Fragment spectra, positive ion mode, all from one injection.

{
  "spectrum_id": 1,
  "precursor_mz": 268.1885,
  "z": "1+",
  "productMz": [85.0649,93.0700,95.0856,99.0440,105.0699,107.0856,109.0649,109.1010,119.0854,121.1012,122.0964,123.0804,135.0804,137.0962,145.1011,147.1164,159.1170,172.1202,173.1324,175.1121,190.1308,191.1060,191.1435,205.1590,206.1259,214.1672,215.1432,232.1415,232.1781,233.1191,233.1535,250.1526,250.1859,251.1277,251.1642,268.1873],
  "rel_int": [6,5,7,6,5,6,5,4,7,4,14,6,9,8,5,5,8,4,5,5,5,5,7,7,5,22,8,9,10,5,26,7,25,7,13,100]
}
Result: Tentative composition C13H27NNaO3+. Another ion of the same compound would help confirm this. RT 7.8 min.

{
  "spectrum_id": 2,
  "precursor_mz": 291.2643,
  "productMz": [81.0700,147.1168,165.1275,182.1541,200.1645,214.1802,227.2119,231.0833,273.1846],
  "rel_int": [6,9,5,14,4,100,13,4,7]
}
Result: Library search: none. No formula scored well. By mass alone: 81.0700 C6H9+. RT 7.8 min.

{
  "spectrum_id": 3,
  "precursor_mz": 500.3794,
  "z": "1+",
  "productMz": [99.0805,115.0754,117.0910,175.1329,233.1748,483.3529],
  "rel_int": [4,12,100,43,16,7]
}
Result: [M+NH4]+ of C24H50O9, probably PPG (8), CC(O)COC(C)COC(C)COC(C)COC(C)COC(C)COC(C)COC(C)CO. Class: Organooxygen compounds. (p = 0.77). RT 7.8 min.
Candidates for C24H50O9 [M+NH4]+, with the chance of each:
77% PPG (8), CC(O)COC(C)COC(C)COC(C)COC(C)COC(C)COC(C)COC(C)CO
5% OCCCOCCCOCCCOCCCOCCCOCCCOCCCOCCCO
4% CC(O)COC(C)COC(C)COC(C)COCC(C)OCC(C)OCC(C)OCC(C)O
14% not listed
Fragment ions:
99.0805: C6H11O+
115.0754: C6H11O2+
117.0910: C6H13O2+
175.1329: C9H19O3+
233.1748: C12H25O4+
483.3529: C24H51O9+ (NH3 lost)

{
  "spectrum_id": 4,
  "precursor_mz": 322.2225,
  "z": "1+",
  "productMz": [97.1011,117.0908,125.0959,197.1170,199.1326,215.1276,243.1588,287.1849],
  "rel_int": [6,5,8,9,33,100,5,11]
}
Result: The ion is C15H32NO6+. Some main peaks are unassigned, so the spectrum may be mixed. RT 7.8 min.

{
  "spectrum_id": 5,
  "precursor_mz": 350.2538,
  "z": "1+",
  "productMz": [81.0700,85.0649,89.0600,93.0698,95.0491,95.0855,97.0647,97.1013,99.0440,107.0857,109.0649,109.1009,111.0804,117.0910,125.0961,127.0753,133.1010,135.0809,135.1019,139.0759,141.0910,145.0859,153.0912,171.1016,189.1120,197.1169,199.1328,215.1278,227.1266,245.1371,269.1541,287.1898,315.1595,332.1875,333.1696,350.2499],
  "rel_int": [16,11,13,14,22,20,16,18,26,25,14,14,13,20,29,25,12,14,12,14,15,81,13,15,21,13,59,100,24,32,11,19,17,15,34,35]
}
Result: Tentative composition C17H36NO6+. The call may need more than this one scan. (p = 0.53). RT 7.8 min.
Fragment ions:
81.0700: C6H9+
85.0649: C5H9O+
89.0600: C4H9O2+
93.0698: C7H9+
95.0491: C6H7O+
95.0855: C7H11+
97.0647: C6H9O+
97.1013: C7H13+
99.0440: C5H7O2+
107.0857: C8H11+
109.0649: C7H9O+
109.1009: C8H13+
111.0804: C7H11O+
117.0910: C6H13O2+
125.0961: C8H13O+
127.0753: C7H11O2+
133.1010: C10H13+
135.0809: C9H11O+
135.1019: C6H15O3+
139.0759: C8H11O2+
141.0910: C8H13O2+
145.0859: C7H13O3+
153.0912: C9H13O2+
171.1016: C9H15O3+
189.1120: C9H17O4+
350.2499: C17H36NO6+ (precursor)

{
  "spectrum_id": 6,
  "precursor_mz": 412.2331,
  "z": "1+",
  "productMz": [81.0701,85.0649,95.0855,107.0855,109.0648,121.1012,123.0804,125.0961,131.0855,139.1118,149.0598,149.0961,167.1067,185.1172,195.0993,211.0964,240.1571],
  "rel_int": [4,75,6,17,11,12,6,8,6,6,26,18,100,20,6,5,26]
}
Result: C21H34NO7+; most likely C21H30O7 as [M+NH4]+. No structure assigned. (p = 0.88). RT 7.9 min.
Fragment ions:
81.0701: C6H9+
85.0649: C5H9O+
95.0855: C7H11+
107.0855: C8H11+
109.0648: C7H9O+
121.1012: C9H13+
123.0804: C8H11O+
125.0961: C8H13O+
131.0855: C10H11+
139.1118: C9H15O+
149.0598: C9H9O2+
149.0961: C10H13O+
167.1067: C10H15O2+
185.1172: C10H17O3+
211.0964: C11H15O4+

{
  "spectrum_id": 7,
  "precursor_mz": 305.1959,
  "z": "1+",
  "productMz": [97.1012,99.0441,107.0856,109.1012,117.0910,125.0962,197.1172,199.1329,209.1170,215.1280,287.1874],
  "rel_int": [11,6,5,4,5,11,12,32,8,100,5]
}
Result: [M+H]+ of C15H28O6; a weak lead is 9-[2-(2-ethoxyethoxy)ethoxy]-9-oxononanoic acid, CCOCCOCCOC(=O)CCCCCCCC(=O)O or something close to it. (p = 0.51). RT 7.8 min.
Candidates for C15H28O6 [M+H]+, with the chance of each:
35% 9-[2-(2-ethoxyethoxy)ethoxy]-9-oxononanoic acid, CCOCCOCCOC(=O)CCCCCCCC(=O)O
65% not listed
Fragment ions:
97.1012: C7H13+
99.0441: C5H7O2+
107.0856: C8H11+
109.1012: C8H13+
117.0910: C6H13O2+
125.0962: C8H13O+
199.1329: C11H19O3+
209.1170: C12H17O3+ (C3H12O3 lost)
215.1280: C11H19O4+ (C4H10O2 lost)

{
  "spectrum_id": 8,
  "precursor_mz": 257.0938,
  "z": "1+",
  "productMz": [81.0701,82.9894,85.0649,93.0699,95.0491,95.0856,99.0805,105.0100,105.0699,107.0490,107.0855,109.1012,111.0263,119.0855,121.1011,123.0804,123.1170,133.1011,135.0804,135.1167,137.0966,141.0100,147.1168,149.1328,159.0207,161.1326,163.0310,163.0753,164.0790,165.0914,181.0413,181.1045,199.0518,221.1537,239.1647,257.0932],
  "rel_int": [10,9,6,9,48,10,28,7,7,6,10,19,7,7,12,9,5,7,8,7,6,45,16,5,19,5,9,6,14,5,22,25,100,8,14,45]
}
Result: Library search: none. Ranked ion formulas (unconfirmed): C12H18O4P+ (86% of fragment height). By mass alone: 165.0914 C10H13O2+, 161.1326 C12H17+, 149.1328 C11H17+, 147.1168 C11H15+, 137.0966 C9H13O+, 135.1167 C10H15+, 135.0804 C9H11O+, 133.1011 C10H13+, 123.1170 C9H15+, 123.0804 C8H11O+, 121.1011 C9H13+, 119.0855 C9H11+, 109.1012 C8H13+, 107.0855 C8H11+, 107.0490 C7H7O+, 105.0699 C8H9+, 99.0805 C6H11O+, 95.0856 C7H11+, 95.0491 C6H7O+, 93.0699 C7H9+, 85.0649 C5H9O+, 81.0701 C6H9+. RT 7.8 min.

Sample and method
Source given for the study: environmental samples
MS platform: Q Exactive
Study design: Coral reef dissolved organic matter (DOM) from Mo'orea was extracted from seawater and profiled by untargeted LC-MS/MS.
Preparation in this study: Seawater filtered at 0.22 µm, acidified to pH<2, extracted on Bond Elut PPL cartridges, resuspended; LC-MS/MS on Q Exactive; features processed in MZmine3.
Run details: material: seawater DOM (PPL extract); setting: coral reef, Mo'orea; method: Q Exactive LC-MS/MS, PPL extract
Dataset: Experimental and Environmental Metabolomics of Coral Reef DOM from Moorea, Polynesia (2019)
